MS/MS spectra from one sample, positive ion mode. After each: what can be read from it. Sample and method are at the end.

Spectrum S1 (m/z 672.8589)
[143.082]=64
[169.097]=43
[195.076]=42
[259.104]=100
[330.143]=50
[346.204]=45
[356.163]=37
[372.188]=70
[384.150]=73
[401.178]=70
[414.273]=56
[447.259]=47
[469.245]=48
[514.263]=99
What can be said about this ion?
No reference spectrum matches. No confident formula. Low-mass fragments fit 169.097 C8H13N2O2+, 143.082 C6H11N2O2+. RT = 3.0 min

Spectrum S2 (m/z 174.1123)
[86.097]=100 (C5H12N+ (C3H4O3 lost))
[87.101]=13
[90.906]=4
[106.064]=3
[131.932]=3
[132.102]=10 (C6H14NO2+ (C2H2O lost))
[133.005]=3
[159.033]=3
What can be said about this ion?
[M+H]+ of C8H15NO3; a weak lead is N-acetyl-l-leucine, CC(=O)NC(CC(C)C)C(=O)O or something close to it. Confidence 0.59. RT = 3.0 min.
Candidates for C8H15NO3 [M+H]+, with the chance of each: N-acetyl-l-leucine, CC(=O)NC(CC(C)C)C(=O)O 0.59; N-Acetyl-allo-isoleucine, CCC(C)C(NC(C)=O)C(=O)O 0.06; N-acetyl-d-norleucine, CCCCC(NC(C)=O)C(=O)O 0.06; something else 0.29

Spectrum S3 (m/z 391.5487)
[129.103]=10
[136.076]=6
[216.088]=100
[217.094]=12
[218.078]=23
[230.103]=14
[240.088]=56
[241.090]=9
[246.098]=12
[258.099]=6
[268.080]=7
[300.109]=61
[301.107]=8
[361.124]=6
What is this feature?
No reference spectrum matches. No confident formula. Low-mass fragments fit 136.076 C8H10NO+, 129.103 C6H13N2O+. RT = 3.1 min

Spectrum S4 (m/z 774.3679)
[136.075]=91 (C8H10NO+)
[207.114]=36
[223.107]=24 (C11H15N2O3+)
[235.109]=100
[251.103]=22 (C12H15N2O4+)
[295.165]=41 (C15H23N2O4+)
[306.145]=52 (C15H20N3O4+)
[320.124]=33 (C15H18N3O5+)
[375.166]=30
[391.160]=29
[393.177]=35
[462.197]=36
[480.209]=23
[774.367]=64 (C36H52N7O12+ precursor)
Which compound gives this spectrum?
Ion C36H52N7O12+, likely [M+H]+ of C36H51N7O12; structure open. Confidence 0.95. RT = 3.4 min.
Candidates for C36H51N7O12 [M+H]+, with the chance of each: CC(C)CC(NC(=O)C(Cc1ccc(O)cc1)NC(=O)C(CO)NC(=O)C(CO)NC(=O)C(C)NC(=O)C(C)NC(=O)C(N)Cc1ccc(O)cc1)C(=O)O (in silico) 0.15; something else 0.85

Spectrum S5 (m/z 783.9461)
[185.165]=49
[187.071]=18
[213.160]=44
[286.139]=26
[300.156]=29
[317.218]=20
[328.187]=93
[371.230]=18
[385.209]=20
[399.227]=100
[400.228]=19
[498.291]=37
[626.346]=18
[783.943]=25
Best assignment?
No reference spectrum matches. No confident formula. RT = 3.4 min

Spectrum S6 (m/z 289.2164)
[109.101]=27 (C8H13+)
[133.101]=35 (C10H13+)
[135.117]=26 (C10H15+)
[145.100]=55 (C11H13+)
[159.117]=43 (C12H15+)
[185.131]=28
[189.128]=32 (C13H17O+)
[207.138]=30 (C13H19O2+ (C6H10 lost))
[213.163]=32 (C16H21+ (C3H8O2 lost))
[227.179]=32 (C17H23+ (C2H6O2 lost))
[245.189]=43 (C17H25O+ (C2H4O lost))
[253.194]=66
[271.204]=63
[289.216]=100 (C19H29O2+ precursor)
What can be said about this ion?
Ion C19H29O2+, likely [M+H]+ of C19H28O2; structure open. Class: Steroids and steroid derivatives. Confidence 0.81. RT = 4.8 min

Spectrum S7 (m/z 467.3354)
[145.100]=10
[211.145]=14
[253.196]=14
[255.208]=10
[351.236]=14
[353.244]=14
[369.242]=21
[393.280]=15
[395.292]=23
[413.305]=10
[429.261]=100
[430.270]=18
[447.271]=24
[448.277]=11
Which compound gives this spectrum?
Composition C27H47O6+; not identified further. This scan alone may not settle the call. Some main peaks are unassigned, so the spectrum may be mixed. RT = 5.1 min

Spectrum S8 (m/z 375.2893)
[107.086]=30 (C8H11+)
[119.086]=31 (C9H11+)
[133.101]=40 (C10H13+)
[135.117]=29 (C10H15+)
[145.101]=36 (C11H13+)
[147.117]=47 (C11H15+)
[159.117]=50 (C12H15+)
[161.133]=36 (C12H17+)
[213.164]=47 (C16H21+)
[319.242]=30
[337.253]=95
[338.256]=30
[355.263]=100
[356.267]=31
Which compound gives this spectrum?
Composition C24H39O3+; not identified further. Confidence 0.99. RT = 6.2 min

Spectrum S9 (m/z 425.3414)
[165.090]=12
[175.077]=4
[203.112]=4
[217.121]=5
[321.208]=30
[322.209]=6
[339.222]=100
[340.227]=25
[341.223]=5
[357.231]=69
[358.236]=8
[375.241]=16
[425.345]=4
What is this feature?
Ion formula probably C29H45O2+. Some main peaks are unassigned, so the spectrum may be mixed. RT = 7.3 min

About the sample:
Sample origin: Acinonyx jubatus
Instrument: maXis
Extract: 50% methanol
Treatment: diet transition phase 2
Material: feces
Method: C18 UHPLC, maXis Q-TOF, positive mode
Data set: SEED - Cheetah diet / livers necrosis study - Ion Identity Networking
